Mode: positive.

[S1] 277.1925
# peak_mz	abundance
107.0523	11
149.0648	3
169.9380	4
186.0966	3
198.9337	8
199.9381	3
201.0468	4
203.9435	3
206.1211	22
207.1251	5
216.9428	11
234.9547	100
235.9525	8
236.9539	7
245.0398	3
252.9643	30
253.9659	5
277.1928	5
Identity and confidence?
Composition C16H25N2O2+; not identified further. This scan alone may not settle the call. Some main peaks are unassigned, so the spectrum may be mixed. Retention time: 2.5 min.

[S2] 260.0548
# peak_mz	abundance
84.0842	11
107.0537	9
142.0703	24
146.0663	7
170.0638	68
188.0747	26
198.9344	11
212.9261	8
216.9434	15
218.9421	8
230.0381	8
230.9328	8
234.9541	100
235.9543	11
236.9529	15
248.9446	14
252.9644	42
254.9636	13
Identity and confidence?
Probably not a sample metabolite as such: iron adduct ion, FeC7H19NO4Na+. Retention time: 2.5 min.

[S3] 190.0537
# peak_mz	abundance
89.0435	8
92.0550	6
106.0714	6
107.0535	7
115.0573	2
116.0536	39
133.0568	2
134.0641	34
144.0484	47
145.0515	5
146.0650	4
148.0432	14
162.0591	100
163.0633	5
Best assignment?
Reads as metal adduct ion. Retention time: 2.6 min.

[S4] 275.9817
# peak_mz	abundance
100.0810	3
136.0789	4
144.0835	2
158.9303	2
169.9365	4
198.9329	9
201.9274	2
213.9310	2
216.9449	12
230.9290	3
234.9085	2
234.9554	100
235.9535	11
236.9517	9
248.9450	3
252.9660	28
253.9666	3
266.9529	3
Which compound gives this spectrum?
Reads as inorganic or metal-containing ion. Retention time: 2.0 min.

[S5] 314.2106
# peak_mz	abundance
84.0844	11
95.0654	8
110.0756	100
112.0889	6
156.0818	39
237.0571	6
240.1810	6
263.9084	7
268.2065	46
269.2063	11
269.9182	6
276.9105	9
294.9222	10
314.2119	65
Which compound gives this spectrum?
Tentative composition C15H28N3O4+. This scan alone may not settle the call. Retention time: 2.4 min.

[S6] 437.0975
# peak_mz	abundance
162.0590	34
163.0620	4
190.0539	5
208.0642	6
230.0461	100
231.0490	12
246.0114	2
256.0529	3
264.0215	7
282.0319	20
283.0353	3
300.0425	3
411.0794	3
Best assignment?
Tentative composition C20H18N2NaO8+. Retention time: 2.7 min.
Peak formulas, by exact mass: 230.0461 C12H8NO4+

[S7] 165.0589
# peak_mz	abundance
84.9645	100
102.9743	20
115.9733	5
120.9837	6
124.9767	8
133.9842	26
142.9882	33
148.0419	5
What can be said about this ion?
Reads as inorganic or metal-containing ion. Retention time: 2.2 min.

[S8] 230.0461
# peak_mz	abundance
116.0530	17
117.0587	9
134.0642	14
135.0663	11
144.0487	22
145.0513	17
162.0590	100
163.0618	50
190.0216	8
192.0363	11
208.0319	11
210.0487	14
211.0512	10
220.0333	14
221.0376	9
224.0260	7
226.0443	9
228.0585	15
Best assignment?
Ion C7H13NNaO4S+, likely [M+Na]+ of C7H13NO4S; structure open. This ion alone may not settle the call. Retention time: 2.6 min.
Peak formulas, by exact mass: 116.0530 C5H10NS+; 134.0642 C5H12NOS+ (loss of C2HNaO3); 135.0663 C5H11O4+ (loss of C2H2NNaS); 144.0487 C6H10NOS+ (loss of CH3NaO3); 145.0513 C6H9O4+ (loss of CH4NNaS); 162.0590 C6H12NO2S+ (loss of CHNaO2)

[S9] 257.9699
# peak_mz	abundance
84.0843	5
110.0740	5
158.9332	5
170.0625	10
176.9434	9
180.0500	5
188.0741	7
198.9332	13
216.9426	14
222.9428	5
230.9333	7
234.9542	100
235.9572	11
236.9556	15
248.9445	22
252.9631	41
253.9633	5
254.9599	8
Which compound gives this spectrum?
Reads as inorganic or metal-containing ion. Retention time: 2.4 min.

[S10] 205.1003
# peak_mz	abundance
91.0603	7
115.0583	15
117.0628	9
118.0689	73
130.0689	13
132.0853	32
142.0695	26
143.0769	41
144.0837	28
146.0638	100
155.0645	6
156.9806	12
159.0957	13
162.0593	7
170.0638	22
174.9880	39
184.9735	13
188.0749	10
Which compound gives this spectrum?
Ion C11H13N2O2+, likely [M+H]+ of C11H12N2O2; structure open. Some main peaks are unassigned, so the spectrum may be mixed. Retention time: 1.6 min.

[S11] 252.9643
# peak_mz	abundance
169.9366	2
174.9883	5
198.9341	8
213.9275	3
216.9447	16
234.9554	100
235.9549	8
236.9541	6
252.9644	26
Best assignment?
Reads as inorganic or metal-containing ion. Retention time: 2.0 min.

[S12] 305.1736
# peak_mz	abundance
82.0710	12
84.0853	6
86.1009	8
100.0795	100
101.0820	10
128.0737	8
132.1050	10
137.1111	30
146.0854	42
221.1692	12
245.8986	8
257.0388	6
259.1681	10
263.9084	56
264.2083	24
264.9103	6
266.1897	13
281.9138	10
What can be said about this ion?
Tentative composition C13H25N2O6+. This scan alone may not settle the call. Some main peaks are unassigned, so the spectrum may be mixed. Retention time: 2.3 min.

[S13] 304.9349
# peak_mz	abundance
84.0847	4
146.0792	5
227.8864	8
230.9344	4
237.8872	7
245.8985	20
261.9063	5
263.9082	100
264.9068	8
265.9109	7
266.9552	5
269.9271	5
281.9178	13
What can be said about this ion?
Reads as inorganic or metal-containing ion. Retention time: 1.6 min.

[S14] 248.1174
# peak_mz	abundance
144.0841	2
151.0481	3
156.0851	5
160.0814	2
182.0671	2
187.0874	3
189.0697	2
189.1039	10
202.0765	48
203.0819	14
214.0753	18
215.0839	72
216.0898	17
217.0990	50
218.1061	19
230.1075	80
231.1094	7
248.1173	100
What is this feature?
Formula candidates: C10H19ClN3O2+ (79% of fragment height). Losses from the precursor: H2O to 230.1075, CH2O to 218.1061, C2H6O to 202.0765. Retention time: 2.5 min.

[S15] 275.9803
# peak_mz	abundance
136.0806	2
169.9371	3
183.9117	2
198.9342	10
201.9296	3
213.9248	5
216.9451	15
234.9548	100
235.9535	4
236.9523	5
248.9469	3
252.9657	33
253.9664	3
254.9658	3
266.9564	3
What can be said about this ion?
Reads as inorganic or metal-containing ion. Retention time: 1.6 min.

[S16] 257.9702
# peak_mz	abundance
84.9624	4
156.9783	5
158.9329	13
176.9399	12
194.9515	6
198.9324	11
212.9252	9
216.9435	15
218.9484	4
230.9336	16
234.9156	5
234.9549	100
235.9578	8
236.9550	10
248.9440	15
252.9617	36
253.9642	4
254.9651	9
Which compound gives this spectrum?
Reads as inorganic or metal-containing ion. Retention time: 1.8 min.

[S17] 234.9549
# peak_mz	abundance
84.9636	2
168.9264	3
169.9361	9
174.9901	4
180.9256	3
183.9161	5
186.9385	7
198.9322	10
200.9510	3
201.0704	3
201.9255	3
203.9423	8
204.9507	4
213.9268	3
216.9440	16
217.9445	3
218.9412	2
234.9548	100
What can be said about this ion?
Reads as inorganic or metal-containing ion. Retention time: 2.2 min.

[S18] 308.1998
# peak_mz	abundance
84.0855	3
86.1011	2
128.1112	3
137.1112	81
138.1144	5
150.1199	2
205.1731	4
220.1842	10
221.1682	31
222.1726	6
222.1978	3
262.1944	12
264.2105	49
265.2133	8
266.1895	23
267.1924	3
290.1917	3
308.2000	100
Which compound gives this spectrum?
Tentative composition C16H26N3O3+. This scan alone may not settle the call. Retention time: 2.5 min.

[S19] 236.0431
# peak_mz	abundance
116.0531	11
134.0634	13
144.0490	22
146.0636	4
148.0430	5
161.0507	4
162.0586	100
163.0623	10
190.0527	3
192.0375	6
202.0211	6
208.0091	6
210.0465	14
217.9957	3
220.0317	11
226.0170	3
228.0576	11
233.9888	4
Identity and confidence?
Formula candidates: C8H14NO3S2+ (50% of fragment height). Retention time: 2.6 min.

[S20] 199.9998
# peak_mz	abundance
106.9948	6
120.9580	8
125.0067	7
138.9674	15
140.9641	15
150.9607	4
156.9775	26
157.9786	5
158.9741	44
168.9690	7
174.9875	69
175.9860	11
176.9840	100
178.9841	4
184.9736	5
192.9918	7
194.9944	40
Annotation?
Reads as inorganic or metal-containing ion. Retention time: 2.1 min.

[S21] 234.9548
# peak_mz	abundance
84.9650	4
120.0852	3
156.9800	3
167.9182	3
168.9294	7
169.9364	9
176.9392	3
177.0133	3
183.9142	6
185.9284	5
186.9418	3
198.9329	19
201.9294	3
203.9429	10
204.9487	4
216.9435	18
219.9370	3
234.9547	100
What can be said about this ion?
Reads as inorganic or metal-containing ion. Retention time: 1.7 min.

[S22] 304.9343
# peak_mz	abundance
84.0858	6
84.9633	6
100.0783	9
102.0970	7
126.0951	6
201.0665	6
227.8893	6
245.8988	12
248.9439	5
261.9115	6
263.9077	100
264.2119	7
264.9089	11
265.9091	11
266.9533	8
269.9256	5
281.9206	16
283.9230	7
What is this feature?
Reads as inorganic or metal-containing ion. Retention time: 2.1 min.

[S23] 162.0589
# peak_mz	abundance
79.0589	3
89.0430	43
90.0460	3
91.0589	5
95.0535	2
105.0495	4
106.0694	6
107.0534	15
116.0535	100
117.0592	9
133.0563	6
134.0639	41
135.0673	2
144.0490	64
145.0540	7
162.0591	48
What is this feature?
Tentative composition C6H12NO2S+. This scan alone may not settle the call. Retention time: 2.7 min.
Peak formulas, by exact mass: 89.0430 C4H9S+ (loss of C2H3NO2); 91.0589 C4H11S+ (loss of C2HNO2); 106.0694 C4H12NS+ (loss of C2O2); 107.0534 C4H11OS+ (loss of C2HNO); 116.0535 C5H10NS+ (loss of CH2O2); 134.0639 C5H12NOS+ (loss of CO); 144.0490 C6H10NOS+ (loss of H2O); 162.0591 C6H12NO2S+ precursor

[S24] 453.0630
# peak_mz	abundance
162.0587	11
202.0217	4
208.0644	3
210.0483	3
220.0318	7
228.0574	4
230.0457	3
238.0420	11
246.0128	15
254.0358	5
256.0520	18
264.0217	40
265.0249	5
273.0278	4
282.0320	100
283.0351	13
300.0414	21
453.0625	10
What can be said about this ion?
Formula candidates: C18H17N2O10S+ (100% of fragment height). Retention time: 2.7 min.

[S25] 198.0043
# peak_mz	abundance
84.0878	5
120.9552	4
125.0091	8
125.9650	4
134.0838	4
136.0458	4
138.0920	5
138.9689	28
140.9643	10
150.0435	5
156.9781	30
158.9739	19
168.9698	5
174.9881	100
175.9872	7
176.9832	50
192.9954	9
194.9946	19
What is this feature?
Reads as inorganic or metal-containing ion. Retention time: 2.6 min.

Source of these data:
Organism or sample type: Mus musculus
MS platform: impact
Study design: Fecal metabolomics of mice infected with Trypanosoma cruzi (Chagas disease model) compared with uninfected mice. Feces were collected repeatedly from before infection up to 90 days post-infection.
Health: Chagas disease (infected)
Latitude and longitude as deposited: 32.84 N, 117.26 W
Method: LC-MS C18 positive ESI, maXis Impact
Treatment: Trypanosoma cruzi infection (CL+Luc)
Material: feces
Time: day 35 post-infection
Extract: 50% methanol
Infection phase: post
Repository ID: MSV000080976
